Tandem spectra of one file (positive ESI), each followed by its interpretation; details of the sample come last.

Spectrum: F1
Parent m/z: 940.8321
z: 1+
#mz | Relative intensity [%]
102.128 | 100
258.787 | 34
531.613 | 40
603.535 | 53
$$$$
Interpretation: Tentative composition C60H110NO6+. RT 1237 s. CE 30.

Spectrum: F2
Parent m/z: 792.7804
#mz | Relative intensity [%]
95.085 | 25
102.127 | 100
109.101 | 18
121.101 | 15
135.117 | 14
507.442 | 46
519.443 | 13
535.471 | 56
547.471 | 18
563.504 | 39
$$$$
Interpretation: Tentative composition C51H102NO4+. Confidence 0.51. The spectrum may be mixed. RT 1237 s. CE 30.
Fragment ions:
- 95.085 = C7H11+
- 109.101 = C8H13+
- 121.101 = C9H13+
- 135.117 = C10H15+

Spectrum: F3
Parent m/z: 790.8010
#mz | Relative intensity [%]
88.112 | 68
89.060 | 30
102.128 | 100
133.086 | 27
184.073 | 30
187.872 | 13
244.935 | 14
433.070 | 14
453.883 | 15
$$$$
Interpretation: Fragments with one fitting formula: 133.086 C6H13O3+, 102.128 C6H16N+, 89.060 C4H9O2+, 88.112 C5H14N+. Commonly read as 133.086 (polyethylene glycol unit), 89.060 (polyethylene glycol unit), though other structures fit. No formula scored well. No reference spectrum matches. RT 1237 s. CE 30.

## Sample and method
Source: Caenorhabditis elegans
Instrument: Thermo Orbitrap ID-X Tribrid
Genotype: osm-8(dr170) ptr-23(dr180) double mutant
Time: day 1 adult
Medium: NGM plates with OP50, 51 mM NaCl
Material: whole worms (day 1 adults)
Method: positive mode lipidomics, C18
Sample metadata: sample source: C.Elegans tissue
Study: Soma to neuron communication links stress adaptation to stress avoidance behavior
